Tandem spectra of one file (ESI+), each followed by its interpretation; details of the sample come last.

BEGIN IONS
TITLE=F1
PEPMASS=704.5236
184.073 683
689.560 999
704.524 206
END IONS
The ion is C38H75NO8P+. Some main peaks are unassigned, so the spectrum may be mixed. Elutes at 5.5 min.

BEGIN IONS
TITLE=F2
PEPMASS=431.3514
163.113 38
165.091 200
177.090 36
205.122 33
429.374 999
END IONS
The ion is C28H47O3+. Possibly formed in the source. Some main peaks are unassigned, so the spectrum may be mixed. Elutes at 5.5 min.

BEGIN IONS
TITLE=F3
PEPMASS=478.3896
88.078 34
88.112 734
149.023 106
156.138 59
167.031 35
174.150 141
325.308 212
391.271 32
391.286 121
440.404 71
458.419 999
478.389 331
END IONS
Ion formula probably C29H52NO4+. Class: Steroids and steroid derivatives. This scan alone may not settle the call. Confidence 0.82. Elutes at 5.3 min.
Annotated peaks: 88.112: C5H14N+; 149.023: C8H5O3+; 156.138: C9H18NO+; 174.150: C9H20NO2+; 325.308: C21H41O2+; 391.286: C24H39O4+ (loss of C5H13N); 478.389: C29H52NO4+ precursor

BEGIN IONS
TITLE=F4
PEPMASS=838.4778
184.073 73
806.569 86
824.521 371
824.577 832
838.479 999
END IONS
Ion formula probably C48H69KN3O7+. This ion alone may not settle the call. Some main peaks are unassigned, so the spectrum may be mixed. Elutes at 5.4 min.

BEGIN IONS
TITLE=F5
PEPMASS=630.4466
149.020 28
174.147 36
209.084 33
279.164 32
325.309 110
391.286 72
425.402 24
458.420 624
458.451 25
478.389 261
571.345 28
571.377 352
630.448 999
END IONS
Ion C32H66NNaO7P+, likely [M+Na]+ of C32H66NO7P; structure open. Class: Glycerophospholipids. Confidence 0.76. Elutes at 5.3 min.
Annotated peaks: 325.309: C21H41O2+; 458.420: C27H56NO4+; 571.377: C29H57NaO7P+ (loss of C3H9N); 630.448: C32H66NNaO7P+ precursor

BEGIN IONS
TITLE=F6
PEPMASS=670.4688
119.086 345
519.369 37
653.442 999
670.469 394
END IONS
Ion C40H64NO7+, likely [M+NH4]+ of C40H60O7; structure open. Confidence 0.79. Elutes at 5.5 min.
Annotated peaks: 119.086: C9H11+; 653.442: C40H61O7+ (loss of NH3); 670.469: C40H64NO7+ precursor
Candidates for C40H60O7 [M+NH4]+, with the chance of each: CCCCCCCCCCCCCCCCCC(=O)OCC(O)C1OC(c2ccc(C)cc2)OC2COC(c3ccc(C)cc3)OC21, p=0.30; CCCCCCCCCCCCCCCCCC(=O)OCC(O)C1OC(c2ccc(C)c(C)c2)OC2COC(c3ccccc3)OC21 (in silico), p=0.03; CCCCCCCCCCCCCCCC(=O)OCC(O)C1OC(c2ccc(CC)cc2)OC2COC(c3ccc(CC)cc3)OC21 (in silico), p=0.03; other, p=0.64

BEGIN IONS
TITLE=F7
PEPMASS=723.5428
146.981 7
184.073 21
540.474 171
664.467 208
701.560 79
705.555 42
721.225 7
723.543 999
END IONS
Ion C39H77N2NaO6P+, likely [M+Na]+ of C39H77N2O6P; structure open. Class: Sphingolipids. Confidence 0.82. Elutes at 5.3 min.
Annotated peaks: 664.467: C36H68NNaO6P+ (loss of C3H9N); 723.543: C39H77N2NaO6P+ precursor

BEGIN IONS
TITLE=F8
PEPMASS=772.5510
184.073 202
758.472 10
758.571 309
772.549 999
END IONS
Ion formula probably C42H79NO9P+. Elutes at 5.4 min.

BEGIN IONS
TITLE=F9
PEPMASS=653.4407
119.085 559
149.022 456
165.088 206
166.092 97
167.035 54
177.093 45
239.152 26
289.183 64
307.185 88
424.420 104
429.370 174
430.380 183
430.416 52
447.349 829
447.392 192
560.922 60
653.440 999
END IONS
Ion formula probably C40H61O7+. This ion alone may not settle the call. Confidence 0.85. Elutes at 5.5 min.
Annotated peaks: 119.085: C9H11+; 167.035: C8H7O4+; 429.370: C29H49O2+; 447.349: C28H47O4+; 653.440: C40H61O7+ precursor

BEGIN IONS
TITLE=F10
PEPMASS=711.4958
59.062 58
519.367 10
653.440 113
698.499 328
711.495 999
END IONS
Ion formula probably C42H67N2O7+. This ion alone may not settle the call. Elutes at 5.4 min.

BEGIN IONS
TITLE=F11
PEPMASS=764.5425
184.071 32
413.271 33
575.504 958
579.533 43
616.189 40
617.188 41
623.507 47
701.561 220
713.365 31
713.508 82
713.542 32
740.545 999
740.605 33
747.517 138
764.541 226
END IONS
Ion formula probably C40H79NO10P+. Elutes at 5.5 min.

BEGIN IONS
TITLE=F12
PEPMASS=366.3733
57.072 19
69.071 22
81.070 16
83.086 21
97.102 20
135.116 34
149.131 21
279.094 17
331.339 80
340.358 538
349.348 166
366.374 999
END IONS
Tentatively the lipid FA 24:1 amide (C24H47NO, [M+H]+). Confidence 0.60. Elutes at 5.4 min.
Annotated peaks: 135.116: C10H15+; 331.339: C24H43+ (loss of H2O + NH3); 340.358: C22H46NO+ (loss of C2H2); 349.348: C24H45O+ (loss of NH3); 366.374: C24H48NO+ precursor

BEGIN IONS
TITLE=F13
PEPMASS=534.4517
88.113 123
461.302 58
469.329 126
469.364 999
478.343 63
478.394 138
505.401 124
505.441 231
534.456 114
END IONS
Ion formula probably C33H60NO4+. This scan alone may not settle the call. Some main peaks are unassigned, so the spectrum may be mixed. Elutes at 5.5 min.

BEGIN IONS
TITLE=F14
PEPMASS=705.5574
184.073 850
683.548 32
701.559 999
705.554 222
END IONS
Ion formula probably C38H78N2O7P+. Elutes at 5.3 min.

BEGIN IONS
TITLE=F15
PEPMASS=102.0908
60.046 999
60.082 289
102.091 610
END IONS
Ion formula probably C5H12NO+. Elutes at 5.5 min.

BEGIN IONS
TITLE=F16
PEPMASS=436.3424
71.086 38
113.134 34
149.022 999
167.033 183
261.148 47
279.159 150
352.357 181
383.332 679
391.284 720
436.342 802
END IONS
Ion formula probably C26H46NO4+. Confidence 0.51. Elutes at 5.3 min.
Annotated peaks: 149.022: C8H5O3+; 167.033: C8H7O4+; 279.159: C16H23O4+; 352.357: C23H46NO+ (loss of C3O3); 391.284: C24H39O4+ (loss of C2H7N); 436.342: C26H46NO4+ precursor

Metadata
Sample: run type: pooled QC
Dataset: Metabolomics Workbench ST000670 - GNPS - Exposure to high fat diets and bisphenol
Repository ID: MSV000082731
